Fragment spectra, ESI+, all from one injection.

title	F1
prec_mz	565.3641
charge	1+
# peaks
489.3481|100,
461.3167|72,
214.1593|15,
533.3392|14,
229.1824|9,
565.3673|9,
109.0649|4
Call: Neutral losses: CH4O to 533.3392. Tentative formulas, best first: C34H49N2O5+, score 0.42. Eluted at 8.9 min.

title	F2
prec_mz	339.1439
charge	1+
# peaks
219.1016|100 = C13H15O3+,
261.1132|88 = C15H17O4+,
247.0975|73 = C14H15O4+,
321.1711|70,
201.0910|65 = C13H13O2+,
187.0754|61 = C12H11O2+,
203.1066|60 = C13H15O2+,
215.0704|60,
233.1174|58 = C14H17O3+,
189.0911|56 = C12H13O2+
Call: Ion C17H23O7+, likely [M+H]+ of C17H22O7; structure open. Eluted at 7.2 min.

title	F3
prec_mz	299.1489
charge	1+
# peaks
189.0911|100 = C12H13O2+,
207.1018|74 = C12H15O3+,
267.1228|69 = C14H19O5+,
221.1172|63 = C13H17O3+,
161.0963|61 = C11H13O+,
249.1124|53 = C14H17O4+,
193.0861|46 = C11H13O3+,
119.0856|44 = C9H11+,
179.1068|43 = C11H15O2+,
147.0805|42 = C10H11O+
Call: Ion C15H23O6+, likely [M+H]+ of C15H22O6; structure open. Eluted at 7.4 min.

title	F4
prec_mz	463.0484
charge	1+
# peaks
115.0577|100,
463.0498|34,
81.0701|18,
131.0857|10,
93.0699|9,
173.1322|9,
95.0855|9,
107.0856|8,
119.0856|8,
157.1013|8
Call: Fragments with one fitting formula: 157.1013 C12H13+, 131.0857 C10H11+, 119.0856 C9H11+, 107.0856 C8H11+, 95.0855 C7H11+, 93.0699 C7H9+, 81.0701 C6H9+. Tentative formulas, best first: C24H15O8S+, score 0.83. If right, neutral C24H14O8S, [M+H]+. Eluted at 9.1 min.

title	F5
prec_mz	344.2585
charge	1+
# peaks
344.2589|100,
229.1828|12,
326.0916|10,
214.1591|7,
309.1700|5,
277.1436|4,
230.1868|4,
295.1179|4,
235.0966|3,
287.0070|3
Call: Tentative composition C22H34NO2+. Eluted at 7.6 min.

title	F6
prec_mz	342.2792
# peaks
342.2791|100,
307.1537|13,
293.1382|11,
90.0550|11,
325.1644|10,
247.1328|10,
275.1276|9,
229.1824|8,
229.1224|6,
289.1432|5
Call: Fragments with one fitting formula: 90.0550 C3H8NO2+. Eluted at 7.5 min.

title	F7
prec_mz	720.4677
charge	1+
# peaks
536.3951|100 = C31H54NO6+,
518.3851|58 = C31H52NO5+,
688.4442|37 = C39H62NO9+,
240.1596|29 = C13H22NO3+,
444.3481|27 = C28H46NO3+,
462.3584|25 = C28H48NO4+,
156.1020|23 = C8H14NO2+,
135.0806|20 = C9H11O+,
95.0856|20 = C7H11+,
95.0495|18 = C6H7O+
Call: Tentative composition C40H66NO10+. Eluted at 9.0 min.

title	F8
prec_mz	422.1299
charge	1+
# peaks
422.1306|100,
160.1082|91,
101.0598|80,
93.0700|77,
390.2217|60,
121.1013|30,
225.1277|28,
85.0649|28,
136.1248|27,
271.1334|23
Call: Fragments with one fitting formula: 160.1082 C6H14N3O2+, 121.1013 C9H13+, 101.0598 C5H9O2+, 93.0700 C7H9+, 85.0649 C5H9O+. Eluted at 8.3 min.

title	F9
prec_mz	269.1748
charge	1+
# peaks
251.1643|100 = C15H23O3+,
177.0911|36,
149.0963|32 = C10H13O+,
209.0961|32,
195.1016|32 = C11H15O3+,
165.0911|28 = C10H13O2+,
209.1172|26 = C12H17O3+,
135.0805|24 = C9H11O+,
121.1012|22 = C9H13+,
107.0856|20 = C8H11+
Call: Ion C15H25O4+, likely [M+H]+ of C15H24O4; structure open. Eluted at 9.0 min.

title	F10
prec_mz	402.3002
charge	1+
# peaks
402.3009|100 = C25H40NO3+ (precursor),
219.1380|21 = C14H19O2+,
353.1597|14,
293.1750|13,
275.1280|12,
179.1066|12 = C11H15O2+,
335.1489|11,
307.1543|11,
335.1857|10,
293.1389|10
Call: Tentative composition C25H40NO3+. Eluted at 8.7 min.

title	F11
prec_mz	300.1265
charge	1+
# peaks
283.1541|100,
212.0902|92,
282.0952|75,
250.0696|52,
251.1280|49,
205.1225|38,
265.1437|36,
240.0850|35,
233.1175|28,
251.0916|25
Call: Likely calcium adduct ion: CaC16H22NO2+. Eluted at 7.7 min.

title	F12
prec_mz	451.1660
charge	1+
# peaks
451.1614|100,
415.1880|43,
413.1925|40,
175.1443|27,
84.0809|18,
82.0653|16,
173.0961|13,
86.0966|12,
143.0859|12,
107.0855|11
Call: Fragments with one fitting formula: 143.0859 C11H11+, 107.0855 C8H11+, 86.0966 C5H12N+, 84.0809 C5H10N+, 82.0653 C5H8N+. Eluted at 7.3 min.

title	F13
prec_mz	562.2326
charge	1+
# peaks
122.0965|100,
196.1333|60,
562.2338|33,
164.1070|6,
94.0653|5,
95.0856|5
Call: Fragments with one fitting formula: 164.1070 C10H14NO+, 122.0965 C8H12N+, 94.0653 C6H8N+. Tentative formulas, best first: C21H40NO16+, score 0.31. Eluted at 8.1 min.

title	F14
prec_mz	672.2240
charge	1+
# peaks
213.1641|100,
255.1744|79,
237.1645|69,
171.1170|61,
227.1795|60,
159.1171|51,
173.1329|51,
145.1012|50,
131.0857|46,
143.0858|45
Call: Fragments with one fitting formula: 173.1329 C13H17+, 171.1170 C13H15+, 159.1171 C12H15+, 145.1012 C11H13+, 143.0858 C11H11+, 131.0857 C10H11+. Eluted at 9.1 min.

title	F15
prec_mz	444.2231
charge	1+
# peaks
136.0619|100,
377.1604|72 = C20H25O7+,
349.1655|60 = C19H25O6+,
409.1862|59 = C21H29O8+,
395.1721|57,
317.1395|55 = C18H21O5+,
345.1341|43 = C19H21O6+,
331.1550|43 = C19H23O5+,
299.1288|42 = C18H19O4+,
257.1179|40
Call: Ion C21H34NO9+, likely [M+NH4]+ of C21H30O9; structure open. Eluted at 7.8 min.

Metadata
MS platform: Q Exactive
Preparation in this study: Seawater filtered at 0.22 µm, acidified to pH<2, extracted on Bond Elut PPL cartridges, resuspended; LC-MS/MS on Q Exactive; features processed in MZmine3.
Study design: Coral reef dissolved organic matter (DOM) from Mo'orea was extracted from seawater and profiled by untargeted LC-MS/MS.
Method: Q Exactive LC-MS/MS, PPL extract
Run type: standard
Project: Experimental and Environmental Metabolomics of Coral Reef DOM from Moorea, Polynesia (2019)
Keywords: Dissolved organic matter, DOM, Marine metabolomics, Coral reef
